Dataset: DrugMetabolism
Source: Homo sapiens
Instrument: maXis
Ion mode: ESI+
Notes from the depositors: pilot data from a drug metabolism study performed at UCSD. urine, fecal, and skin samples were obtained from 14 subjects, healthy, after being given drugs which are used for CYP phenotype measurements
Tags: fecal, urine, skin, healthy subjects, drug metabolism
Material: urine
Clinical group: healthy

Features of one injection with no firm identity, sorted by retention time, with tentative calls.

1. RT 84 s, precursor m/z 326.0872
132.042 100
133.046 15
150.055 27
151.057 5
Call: Ion formula probably C14H16NO8+. Likely class: Organooxygen compounds.
Peaks: 132.042 C8H6NO+

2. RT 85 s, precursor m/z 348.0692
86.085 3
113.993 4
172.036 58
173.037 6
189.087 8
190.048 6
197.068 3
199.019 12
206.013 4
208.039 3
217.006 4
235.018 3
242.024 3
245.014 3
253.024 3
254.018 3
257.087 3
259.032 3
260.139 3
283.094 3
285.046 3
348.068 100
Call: Ion C14H15NNaO8+, likely [M+Na]+ of C14H15NO8; structure open. Another ion of the same compound would help confirm this.
Peaks: 172.036 C8H7NNaO2+; 190.048 C10H8NO3+; 199.019 C6H8NaO6+; 348.068 precursor

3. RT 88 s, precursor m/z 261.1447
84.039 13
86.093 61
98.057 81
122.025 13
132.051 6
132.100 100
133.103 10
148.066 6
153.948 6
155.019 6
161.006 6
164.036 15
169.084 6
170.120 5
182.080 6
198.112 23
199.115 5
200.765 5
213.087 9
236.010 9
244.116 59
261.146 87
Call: Losses from the precursor: NH3 to 244.116, C5H7NO3 to 132.100.

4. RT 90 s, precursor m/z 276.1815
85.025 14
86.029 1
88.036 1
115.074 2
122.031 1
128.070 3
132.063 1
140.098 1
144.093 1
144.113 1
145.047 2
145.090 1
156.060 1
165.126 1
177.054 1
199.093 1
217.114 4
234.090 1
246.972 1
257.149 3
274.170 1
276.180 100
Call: Ion formula probably C13H26NO5+. This scan alone may not settle the call.

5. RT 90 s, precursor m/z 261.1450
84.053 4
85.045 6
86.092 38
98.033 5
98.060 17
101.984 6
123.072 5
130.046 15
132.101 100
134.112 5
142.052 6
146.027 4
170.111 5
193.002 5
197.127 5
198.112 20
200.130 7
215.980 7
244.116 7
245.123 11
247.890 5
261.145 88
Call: Losses from the precursor: C5H7NO3 to 132.101. By mass alone: 132.101 C6H14NO2+, 98.060 C5H8NO+.

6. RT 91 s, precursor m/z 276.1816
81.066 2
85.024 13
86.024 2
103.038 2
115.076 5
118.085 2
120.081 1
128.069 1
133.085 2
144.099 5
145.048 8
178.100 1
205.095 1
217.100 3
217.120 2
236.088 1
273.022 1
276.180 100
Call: No confident match or formula.

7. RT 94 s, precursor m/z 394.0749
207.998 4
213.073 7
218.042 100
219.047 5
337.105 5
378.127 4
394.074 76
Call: Ion C15H17NNaO10+, likely [M+Na]+ of C15H17NO10; structure open. This scan alone may not settle the call.
Peaks: 218.042 C11H8NO4+; 394.074 precursor
Structure candidates for C15H17NO10 [M+Na]+, most likely first: O=C(O)CNC(=O)c1ccccc1OC1OC(C(=O)O)C(O)C(O)C1O 18%; salicyluric beta-glucuronide, O=C(CNC(=O)c1ccccc1O)OC1OC(C(=O)O)C(O)C(O)C1O 3%; something else 79%

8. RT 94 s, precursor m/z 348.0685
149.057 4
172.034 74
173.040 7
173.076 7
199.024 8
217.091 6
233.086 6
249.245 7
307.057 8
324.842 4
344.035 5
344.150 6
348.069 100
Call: Losses from the precursor: C6H8O6 to 172.034.

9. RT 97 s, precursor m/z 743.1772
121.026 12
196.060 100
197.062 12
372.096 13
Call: Ion formula probably C30H35N2O20+. Another ion of the same compound would help confirm this.

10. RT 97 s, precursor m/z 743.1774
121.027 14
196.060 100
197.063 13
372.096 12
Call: Ion formula probably C30H35N2O20+. Another ion of the same compound would help confirm this.

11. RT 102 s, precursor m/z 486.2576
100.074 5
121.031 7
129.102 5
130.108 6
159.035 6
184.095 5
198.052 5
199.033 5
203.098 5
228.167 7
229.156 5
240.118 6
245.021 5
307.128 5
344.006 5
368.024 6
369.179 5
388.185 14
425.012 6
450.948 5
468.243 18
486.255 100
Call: Losses from the precursor: H2O to 468.243. By mass alone: 129.102 C6H13N2O+.

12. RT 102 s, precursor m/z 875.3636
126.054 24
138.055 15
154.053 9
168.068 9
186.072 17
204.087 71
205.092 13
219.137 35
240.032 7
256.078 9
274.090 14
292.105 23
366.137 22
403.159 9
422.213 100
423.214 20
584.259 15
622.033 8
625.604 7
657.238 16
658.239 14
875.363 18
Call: Ion formula probably C34H59N4O22+.
Peaks: 126.054 C6H8NO2+; 138.055 C7H8NO2+; 204.087 C11H12N2O2+•; 219.137 C14H19O2+; 240.032 C6H10NO9+; 274.090 C11H16NO7+; 292.105 C17H14N3O2+; 366.137 C14H24NO10+; 658.239 C25H42N2O18+•; 875.363 precursor

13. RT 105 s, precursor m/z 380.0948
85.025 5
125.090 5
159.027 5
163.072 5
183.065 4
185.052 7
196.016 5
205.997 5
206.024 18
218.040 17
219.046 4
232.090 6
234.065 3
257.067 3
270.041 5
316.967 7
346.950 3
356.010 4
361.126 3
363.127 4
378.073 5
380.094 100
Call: Ion formula probably C15H19NNaO9+. Another ion of the same compound would help confirm this.

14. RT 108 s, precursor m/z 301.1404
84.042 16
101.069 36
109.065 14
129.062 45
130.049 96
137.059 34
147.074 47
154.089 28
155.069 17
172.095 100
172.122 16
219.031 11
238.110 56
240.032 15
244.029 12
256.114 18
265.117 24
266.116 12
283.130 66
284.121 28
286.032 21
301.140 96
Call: Ion formula probably C12H26ClO6+. This spectrum alone may not be enough to confirm it. Some main peaks are unassigned, so the spectrum may be mixed.

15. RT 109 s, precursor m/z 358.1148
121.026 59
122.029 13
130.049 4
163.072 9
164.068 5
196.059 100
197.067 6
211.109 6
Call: Ion formula probably C15H20NO9+.
Peaks: 130.049 C5H8NO3+; 196.059 C9H10NO4+

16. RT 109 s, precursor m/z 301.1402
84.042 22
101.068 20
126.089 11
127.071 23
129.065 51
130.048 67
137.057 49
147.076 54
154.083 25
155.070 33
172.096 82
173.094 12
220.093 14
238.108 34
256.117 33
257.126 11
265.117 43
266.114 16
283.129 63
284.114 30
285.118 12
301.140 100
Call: Losses from the precursor: 2 H2O to 265.117, CH3NO to 256.117, C5H7NO3 to 172.096. By mass alone: 155.070 C8H11O3+, 129.065 C5H9N2O2+.

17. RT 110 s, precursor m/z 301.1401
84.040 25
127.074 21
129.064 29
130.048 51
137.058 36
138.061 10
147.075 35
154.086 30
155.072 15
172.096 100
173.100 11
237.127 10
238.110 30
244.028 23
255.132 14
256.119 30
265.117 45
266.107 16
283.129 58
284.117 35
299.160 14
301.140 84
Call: Losses from the precursor: 2 H2O to 265.117, CH2O2 to 255.132, C5H7NO3 to 172.096. By mass alone: 172.096 C8H14NO3+, 154.086 C8H12NO2+, 129.064 C5H9N2O2+.

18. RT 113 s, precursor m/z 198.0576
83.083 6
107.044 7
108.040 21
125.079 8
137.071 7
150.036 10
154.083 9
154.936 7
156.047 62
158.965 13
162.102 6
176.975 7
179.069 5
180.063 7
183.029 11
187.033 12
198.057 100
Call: Ion formula probably C9H12NO2S+. This scan alone may not settle the call.

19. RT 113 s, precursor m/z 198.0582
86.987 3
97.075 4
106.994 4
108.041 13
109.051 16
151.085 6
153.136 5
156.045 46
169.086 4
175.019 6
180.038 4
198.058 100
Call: Ion formula probably C9H12NO2S+. This scan alone may not settle the call.

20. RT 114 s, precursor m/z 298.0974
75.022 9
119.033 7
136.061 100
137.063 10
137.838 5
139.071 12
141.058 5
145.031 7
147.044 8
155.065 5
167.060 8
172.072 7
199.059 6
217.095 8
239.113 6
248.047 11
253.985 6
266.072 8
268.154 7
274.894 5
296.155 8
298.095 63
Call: Tentatively 5'-methylthioadenosine, CSCC1OC(n2cnc3c(N)ncnc32)C(O)C1O or a related isomer (C11H15N5O3S, [M+H]+).
Peaks: 136.061 C5H6N5+; 145.031 C6H9O2S+; 298.095 precursor
Structure candidates for C11H15N5O3S [M+H]+, most likely first: 5'-methylthioadenosine, CSCC1OC(n2cnc3c(N)ncnc32)C(O)C1O 13%; 2-(6-aminopurin-9-yl)-5-(2-sulfanylethyl)oxolane-3,4-diol, Nc1ncnc2c1ncn2C1OC(CCS)C(O)C1O 4%; something else 83%

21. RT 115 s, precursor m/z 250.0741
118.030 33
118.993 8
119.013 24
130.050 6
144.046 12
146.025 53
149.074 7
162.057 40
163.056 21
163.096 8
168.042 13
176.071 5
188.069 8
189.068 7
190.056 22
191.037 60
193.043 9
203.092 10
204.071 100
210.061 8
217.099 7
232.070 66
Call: Composition C9H16NO5S+; not identified further. This scan alone may not settle the call.

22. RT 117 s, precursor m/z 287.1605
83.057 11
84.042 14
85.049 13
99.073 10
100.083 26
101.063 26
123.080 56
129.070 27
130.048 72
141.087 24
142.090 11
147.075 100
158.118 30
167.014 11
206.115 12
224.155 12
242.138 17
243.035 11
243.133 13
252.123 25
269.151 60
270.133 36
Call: By mass alone: 147.075 C5H11N2O3+, 130.048 C5H8NO3+, 123.080 C8H11O+.
